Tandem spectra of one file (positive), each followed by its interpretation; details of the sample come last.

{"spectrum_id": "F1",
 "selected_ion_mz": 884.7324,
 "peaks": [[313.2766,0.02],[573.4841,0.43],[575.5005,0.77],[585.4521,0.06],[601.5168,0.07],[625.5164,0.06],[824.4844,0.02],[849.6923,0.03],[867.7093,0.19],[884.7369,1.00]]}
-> Ion formula probably C55H98NO7+. Observed at 575 s.
Peak formulas, by exact mass: 884.7369 = C55H98NO7+ precursor | 867.7093 = C55H95O7+ loss of NH3 | 625.5164 = C41H69O4+ | 601.5168 = C39H69O4+ | 585.4521 = C37H61O5+ | 575.5005 = C37H67O4+ | 573.4841 = C37H65O4+

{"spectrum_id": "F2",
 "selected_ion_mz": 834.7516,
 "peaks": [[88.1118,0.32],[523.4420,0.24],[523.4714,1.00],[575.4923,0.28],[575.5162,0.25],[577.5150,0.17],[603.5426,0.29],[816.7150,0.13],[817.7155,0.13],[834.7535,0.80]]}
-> Ion formula probably C52H100NO6+. Likely class: Glycerolipids. Observed at 579 s.
Peak formulas, by exact mass: 834.7535 = C52H100NO6+ precursor | 816.7150 = C52H96O6+• | 577.5150 = C37H69O4+ | 575.4923 = C36H65NO4+• | 523.4714 = C33H63O4+

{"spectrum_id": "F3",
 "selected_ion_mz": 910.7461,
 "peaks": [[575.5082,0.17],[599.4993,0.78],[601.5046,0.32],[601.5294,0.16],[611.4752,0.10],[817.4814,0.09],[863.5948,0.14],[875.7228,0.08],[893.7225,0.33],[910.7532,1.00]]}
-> Ion formula probably C57H100NO7+. Observed at 580 s.
Peak formulas, by exact mass: 910.7532 = C57H100NO7+ precursor | 893.7225 = C57H97O7+ loss of NH3 | 611.4752 = C35H65NO7+• | 601.5046 = C35H69O7+ | 599.4993 = C39H67O4+

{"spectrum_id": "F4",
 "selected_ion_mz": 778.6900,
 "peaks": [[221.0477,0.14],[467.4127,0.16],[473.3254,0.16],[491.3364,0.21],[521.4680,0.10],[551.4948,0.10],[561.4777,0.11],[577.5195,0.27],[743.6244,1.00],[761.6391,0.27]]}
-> Ion formula probably C48H92NO6+. Observed at 589 s.

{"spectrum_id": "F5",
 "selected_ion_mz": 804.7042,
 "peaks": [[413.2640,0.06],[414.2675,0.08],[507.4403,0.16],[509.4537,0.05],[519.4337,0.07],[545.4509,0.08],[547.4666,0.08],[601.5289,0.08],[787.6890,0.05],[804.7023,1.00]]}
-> Composition C50H94NO6+; not identified further. This scan alone may not settle the call. Observed at 589 s.

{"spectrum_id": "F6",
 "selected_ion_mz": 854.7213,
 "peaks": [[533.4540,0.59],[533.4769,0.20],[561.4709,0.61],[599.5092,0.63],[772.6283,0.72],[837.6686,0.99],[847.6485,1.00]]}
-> Ion formula probably C54H96NO6+. Observed at 589 s.

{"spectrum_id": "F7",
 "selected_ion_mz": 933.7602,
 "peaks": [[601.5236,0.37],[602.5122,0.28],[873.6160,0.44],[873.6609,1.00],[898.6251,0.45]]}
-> Ion formula probably C59H101N2O6+. Another ion of the same compound would help confirm this. Observed at 590 s.

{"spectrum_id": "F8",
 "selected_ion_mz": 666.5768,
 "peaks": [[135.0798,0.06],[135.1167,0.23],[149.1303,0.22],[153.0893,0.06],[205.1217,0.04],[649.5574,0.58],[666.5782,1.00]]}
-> Ion C44H76NO3+, likely [M+NH4]+ of C44H72O3; structure open. This scan alone may not settle the call. Observed at 591 s.
Peak formulas, by exact mass: 666.5782 = C44H76NO3+ precursor | 649.5574 = C44H73O3+ loss of NH3 | 205.1217 = C13H17O2+ | 135.1167 = C10H15+ | 135.0798 = C9H11O+
Candidates for C44H72O3 [M+NH4]+, with the chance of each: CCCCCCCCCCCCCCCC(=O)Oc1cc2c(c(C)c1C)OC(C)(CCC=C(C)CCC=C(C)CCC=C(C)C)CC2 (in silico) 7% | CCCCCCCCCCCCCCC(=O)Oc1c(C)c(C)c2c(c1C)CCC(C)(CCC=C(C)CCC=C(C)CCC=C(C)C)O2 (in silico) 3% | something else 90%

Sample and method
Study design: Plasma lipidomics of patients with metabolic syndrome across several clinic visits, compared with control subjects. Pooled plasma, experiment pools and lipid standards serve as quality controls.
Run type: pooled QC
Project: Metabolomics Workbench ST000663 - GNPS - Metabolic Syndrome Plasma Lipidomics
